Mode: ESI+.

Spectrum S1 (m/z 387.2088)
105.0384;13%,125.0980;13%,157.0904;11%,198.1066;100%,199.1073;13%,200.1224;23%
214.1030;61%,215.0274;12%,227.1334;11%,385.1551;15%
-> Not annotated. RT = 265 s

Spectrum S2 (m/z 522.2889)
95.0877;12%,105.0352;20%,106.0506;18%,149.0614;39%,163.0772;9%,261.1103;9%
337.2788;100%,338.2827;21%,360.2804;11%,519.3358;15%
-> Fragments with one fitting formula: 95.0877 C7H11+. RT = 369 s

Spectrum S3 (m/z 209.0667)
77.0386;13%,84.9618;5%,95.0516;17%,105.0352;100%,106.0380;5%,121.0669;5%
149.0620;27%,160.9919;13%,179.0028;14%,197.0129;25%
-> The ion at 105.0352 would be the monomer if this is a proton-bound dimer. Ranked ion formulas (unconfirmed): C8H17O2S2+, score 0.10. RT = 398 s

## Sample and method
Species: Homo sapiens
Acquired on: maXis
Preparation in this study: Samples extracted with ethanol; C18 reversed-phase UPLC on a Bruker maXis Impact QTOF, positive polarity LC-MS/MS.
Method: C18 RP-UPLC maXis Impact positive mode
Material: oral cavity swab
Clinical group: healthy late preterm infant
Accession: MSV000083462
